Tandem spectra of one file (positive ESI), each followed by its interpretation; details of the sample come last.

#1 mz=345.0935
91.055=69 "C7H7+";93.071=109 "C7H9+";95.050=42 "C6H7O+";103.055=77 "C8H7+";121.065=999 "C8H9O+";122.068=55;164.071=168 "C9H10NO2+ (C4H7NO7 lost)";165.055=50 "C9H9O3+ (C4H8N2O6 lost)";165.074=136;183.050=73 "C5H11O7+ (C8H6N2O2 lost)";207.014=57 "C6H7O8+ (C7H10N2O lost)";213.061=49 "C6H13O8+ (C7H4N2O lost)";223.045=105 "C7H11O8+ (C6H6N2O lost)";237.061=45 "C8H13O8+ (C5H4N2O lost)";281.051=57;299.061=73;304.067=80 "C11H14NO9+ (C2H3N lost)";322.077=134
Result: Tentative composition C13H17N2O9+. Confidence 0.58. CE 27.5.

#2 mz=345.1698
91.055=154 "C7H7+";93.070=88 "C7H9+";103.055=124 "C8H7+";121.029=158 "C7H5O2+";121.065=816 "C8H9O+";122.037=82;131.049=97 "C9H7O+";133.065=141 "C9H9O+";137.060=990 "C8H9O2+";139.039=191 "C7H7O3+";149.024=72 "C8H5O3+ (C12H20O2 lost)";163.076=262 "C10H11O2+ (C10H14O3 lost)";165.055=129 "C9H9O3+ (C11H16O2 lost)";166.050=143;167.034=999 "C8H7O4+ (C12H18O lost)";209.045=268 "C10H9O5+ (C10H16 lost)";253.098=77;327.096=117
Result: [M+H]+ of C20H24O5; a weak lead is COc1cc(CCC(O)CC(=O)CCc2ccc(O)cc2)ccc1O or something close to it. Confidence 0.51. CE 27.5.
Structure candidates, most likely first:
- 0.30 Secoisolariciresinol, COc1cc(CC(CO)C(CO)Cc2ccc(O)c(OC)c2)ccc1O as [M+H-H2O]+
- 0.15 COc1cc(CCC(O)CC(=O)CCc2ccc(O)cc2)ccc1O as [M+H]+
- 0.55 other

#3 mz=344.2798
67.055=207 "C5H7+";69.071=62 "C5H9+";79.055=95 "C6H7+";81.071=184 "C6H9+";91.055=78 "C7H7+";93.071=161 "C7H9+";95.086=115 "C7H11+";107.086=75 "C8H11+";109.102=143 "C8H13+";121.065=286 "C8H9O+";121.101=104 "C9H13+";135.118=75 "C10H15+";150.055=77;164.071=999;173.118=68 "C9H17O3+ (C10H21NO lost)";259.205=50;270.112=83;277.217=148 "C18H29O2+ (CH9NO2 lost)"
Result: Tentative composition C19H38NO4+. Confidence 0.82. CE 27.5.

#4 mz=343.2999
67.055=150 "C5H7+";69.071=106 "C5H9+";81.071=281 "C6H9+";93.071=177 "C7H9+";95.086=441 "C7H11+";105.070=105 "C8H9+";107.086=191 "C8H11+";109.102=345 "C8H13+";121.065=136 "C8H9O+";121.102=163 "C9H13+";123.117=129 "C9H15+";135.117=126 "C10H15+";137.060=111;137.132=121 "C10H17+";191.180=122 "C14H23+ (C10H16O lost)";240.232=999;325.289=235 "C24H37+ (H2O lost)";343.299=282 "C24H39O+ precursor"
Result: Composition C24H39O+; not identified further. Likely class: Steroids and steroid derivatives. Confidence 1.00. CE 27.5.

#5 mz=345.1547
55.055=120 "C4H7+";67.055=241 "C5H7+";68.998=226 "C3HO2+";69.034=68 "C4H5O+";79.055=86 "C6H7+";81.071=289 "C6H9+";91.055=84 "C7H7+";93.070=115 "C7H9+";95.050=152 "C6H7O+";95.086=210 "C7H11+";109.102=237 "C8H13+";119.086=145 "C9H11+";123.045=119 "C7H7O2+";137.096=258 "C9H13O+";142.032=72;147.081=135 "C10H11O+ (C6H14O7 lost)";165.091=642 "C10H13O2+ (C6H12O6 lost)";183.102=999 "C10H15O3+ (C6H10O5 lost)"
Result: C16H25O8+; most likely C16H24O8 as [M+H]+. No structure assigned. Confidence 0.88. CE 27.5.
Structure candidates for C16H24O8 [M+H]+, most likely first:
- 0.39 Iridotrial glucoside, CC1CCC2C(C=O)=COC(OC3OC(CO)C(O)C(O)C3O)C12
- 0.06 CC1=COC(=O)C2C(C)CCC12OC1OC(CO)C(O)C(O)C1O
- 0.55 other

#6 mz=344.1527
76.022=40 "C2H6NS+";86.007=118 "C3H4NS+";86.061=48 "C4H8NO+";88.040=44 "C3H6NO2+";89.061=51 "C4H9O2+";91.055=57 "C7H7+";101.006=360 "C4H5OS+";119.050=104 "C8H7O+";121.065=45 "C8H9O+";122.028=203 "C3H8NO2S+";132.012=399 "C4H6NO2S+";147.044=548 "C9H7O2+ (C7H19NO3S lost)";149.060=47 "C9H9O2+ (C7H17NO3S lost)";165.055=240 "C9H9O3+ (C7H17NO2S lost)";167.071=999 "C9H11O3+ (C7H15NO2S lost)";173.027=45 "C7H9O3S+ (C9H17NO2 lost)";190.053=309 "C7H12NO3S+ (C9H14O2 lost)";223.133=195 "C13H19O3+ (C3H7NO2S lost)"
Result: Tentative composition C16H26NO5S+. Confidence 0.59. CE 27.5.

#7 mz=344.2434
55.055=58 "C4H7+";67.055=58 "C5H7+";79.055=53 "C6H7+";81.071=113 "C6H9+";91.055=49 "C7H7+";93.071=72 "C7H9+";95.086=46 "C7H11+";97.102=60 "C7H13+";121.065=314 "C8H9O+";123.081=44 "C8H11O+";125.096=44 "C8H13O+";150.055=66 "C8H8NO2+ (C10H26O3 lost)";164.071=999 "C9H10NO2+ (C9H24O3 lost)";270.113=87;291.196=173 "C18H27O3+ (2 H2O + NH3 lost)";309.206=146 "C18H29O4+ (H2O + NH3 lost)"
Result: Tentative composition C18H34NO5+. Confidence 0.83. CE 27.5.

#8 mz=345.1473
55.055=183 "C4H7+";71.050=51 "C4H7O+";80.050=138 "C5H6N+";83.086=101 "C6H11+";85.029=55 "C4H5O2+";114.038=124 "C5H8NS+";116.017=154 "C4H6NOS+";121.065=59 "C8H9O+";137.096=75 "C9H13O+";142.032=999 "C6H8NOS+";144.011=52 "C5H6NO2S+";159.084=109 "C8H15OS+ (C7H10N2O4 lost)";162.022=178 "C5H8NO3S+ (C10H17NO2 lost)";165.091=59 "C10H13O2+ (C5H12N2O3S lost)";170.027=340 "C7H8NO2S+ (C8H17NO3 lost)";227.048=74 "C9H11N2O3S+ (C6H14O2 lost)";245.060=248 "C9H13N2O4S+ (C6H12O lost)";262.112=74 "C11H20NO4S+ (C4H5NO lost)"
Result: Tentative composition C15H25N2O5S+. Confidence 0.73. CE 27.5.

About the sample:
Source given for the study: Osmanthus fragrans
Mass spectrometer: Q Exactive
Dataset: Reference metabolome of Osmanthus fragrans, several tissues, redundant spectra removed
